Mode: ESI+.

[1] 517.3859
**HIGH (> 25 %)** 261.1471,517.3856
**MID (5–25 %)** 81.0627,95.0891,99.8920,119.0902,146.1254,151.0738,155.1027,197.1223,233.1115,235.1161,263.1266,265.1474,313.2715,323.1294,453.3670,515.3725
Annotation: Tentative composition C32H53O5+. A better scan would help confirm this. It comes off at 8.8 min.

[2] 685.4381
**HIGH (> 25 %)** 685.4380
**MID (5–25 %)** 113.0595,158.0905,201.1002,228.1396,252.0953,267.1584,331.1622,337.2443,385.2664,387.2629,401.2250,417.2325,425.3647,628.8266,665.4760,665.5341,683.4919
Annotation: Tentative composition C42H63NaO4P+. Another ion of the same compound would help confirm this. It comes off at 9.1 min.

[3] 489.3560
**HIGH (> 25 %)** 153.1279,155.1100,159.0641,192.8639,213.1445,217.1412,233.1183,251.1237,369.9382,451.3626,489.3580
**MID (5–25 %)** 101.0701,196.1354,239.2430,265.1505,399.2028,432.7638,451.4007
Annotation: Tentative composition C28H50NaO5+. Another ion of the same compound would help confirm this. Much of the strong signal is not assigned to this ion. It comes off at 8.7 min.

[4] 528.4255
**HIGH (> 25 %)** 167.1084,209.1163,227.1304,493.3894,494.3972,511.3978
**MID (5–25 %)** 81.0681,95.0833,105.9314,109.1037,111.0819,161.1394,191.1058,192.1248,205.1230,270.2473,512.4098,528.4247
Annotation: Tentative composition C30H58NO6+. (p = 0.54). It comes off at 8.9 min.
Assigned peaks: 528.4247 = C30H58NO6+ precursor; 511.3978 = C30H55O6+ (NH3 lost); 494.3972 = C30H54O5+•; 493.3894 = C30H53O5+ (H2O + NH3 lost); 227.1304 = C15H17NO+•; 209.1163 = C12H17O3+; 205.1230 = C13H17O2+; 191.1058 = C12H15O2+

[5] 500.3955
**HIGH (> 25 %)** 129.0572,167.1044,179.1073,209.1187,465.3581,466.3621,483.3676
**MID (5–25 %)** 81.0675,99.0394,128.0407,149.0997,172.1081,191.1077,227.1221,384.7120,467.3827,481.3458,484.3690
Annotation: The ion is C28H54NO6+. A better scan would help confirm this. (p = 0.93). It comes off at 8.4 min.
Assigned peaks: 483.3676 = C28H51O6+ (NH3 lost); 466.3621 = C28H50O5+•; 465.3581 = C28H49O5+ (H2O + NH3 lost); 209.1187 = C15H15N+•; 191.1077 = C12H15O2+; 179.1073 = C11H15O2+

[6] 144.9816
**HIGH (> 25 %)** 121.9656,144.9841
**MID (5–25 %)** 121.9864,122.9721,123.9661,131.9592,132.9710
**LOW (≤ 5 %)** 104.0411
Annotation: Reads as inorganic or metal-containing ion. (p = 0.80). It comes off at 9.1 min.

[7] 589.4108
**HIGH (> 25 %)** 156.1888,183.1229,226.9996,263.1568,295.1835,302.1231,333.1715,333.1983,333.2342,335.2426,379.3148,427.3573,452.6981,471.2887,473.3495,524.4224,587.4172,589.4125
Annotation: Losses from the precursor: C6H10O5 to 427.3573. No confident formula. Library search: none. It comes off at 8.6 min.

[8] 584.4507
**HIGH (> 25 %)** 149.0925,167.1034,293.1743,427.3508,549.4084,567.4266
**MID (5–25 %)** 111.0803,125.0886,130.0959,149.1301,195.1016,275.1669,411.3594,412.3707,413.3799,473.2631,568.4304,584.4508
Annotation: Losses from the precursor: NH3 to 567.4266. Formula candidates: C31H63NNaO7+ (score 0.13, explains 77%). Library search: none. It comes off at 9.0 min.

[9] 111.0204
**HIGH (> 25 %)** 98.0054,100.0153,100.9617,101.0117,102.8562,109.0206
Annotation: Tentative composition C2H8O3P+. A better scan would help confirm this. Much of the strong signal is not assigned to this ion. It comes off at 8.8 min.

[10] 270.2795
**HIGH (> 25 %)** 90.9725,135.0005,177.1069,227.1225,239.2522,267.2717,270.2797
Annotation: Tentative composition C17H36NO+. A better scan would help confirm this. It comes off at 8.5 min.

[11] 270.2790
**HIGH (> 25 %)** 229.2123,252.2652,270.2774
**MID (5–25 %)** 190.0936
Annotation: Tentative composition C17H36NO+. It comes off at 8.5 min.

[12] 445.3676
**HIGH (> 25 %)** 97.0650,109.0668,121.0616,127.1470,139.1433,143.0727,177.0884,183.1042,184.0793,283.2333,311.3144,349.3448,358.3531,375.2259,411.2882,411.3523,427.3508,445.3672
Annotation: Tentative composition C29H49O3+. Much of the strong signal is not assigned to this ion. It comes off at 8.4 min.

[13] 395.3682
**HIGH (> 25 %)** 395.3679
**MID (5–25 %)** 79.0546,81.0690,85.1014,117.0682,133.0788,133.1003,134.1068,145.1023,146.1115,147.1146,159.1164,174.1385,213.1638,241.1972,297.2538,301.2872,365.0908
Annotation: Tentative composition C29H47+. It comes off at 8.8 min.

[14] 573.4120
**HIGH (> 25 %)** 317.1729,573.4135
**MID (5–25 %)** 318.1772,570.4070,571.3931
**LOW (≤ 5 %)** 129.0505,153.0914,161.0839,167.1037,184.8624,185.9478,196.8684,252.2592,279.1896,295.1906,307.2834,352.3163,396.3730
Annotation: Ion C33H58NaO6+, likely [M+Na]+ of C33H58O6; structure open. A better scan would help confirm this. (p = 0.83). It comes off at 9.1 min.
Assigned peaks: 573.4135 = C33H58NaO6+ precursor; 317.1729 = C17H26NaO4+; 295.1906 = C17H27O4+; 167.1037 = C8H16NaO2+; 153.0914 = C9H13O2+

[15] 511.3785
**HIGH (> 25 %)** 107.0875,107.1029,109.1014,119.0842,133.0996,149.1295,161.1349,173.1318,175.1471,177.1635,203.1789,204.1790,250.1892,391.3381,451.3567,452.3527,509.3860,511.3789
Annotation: The ion is C33H51O4+. Much of the strong signal is not assigned to this ion. It comes off at 8.3 min.

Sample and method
Source given for the study: Homo sapiens
Acquired on: maXis
Preparation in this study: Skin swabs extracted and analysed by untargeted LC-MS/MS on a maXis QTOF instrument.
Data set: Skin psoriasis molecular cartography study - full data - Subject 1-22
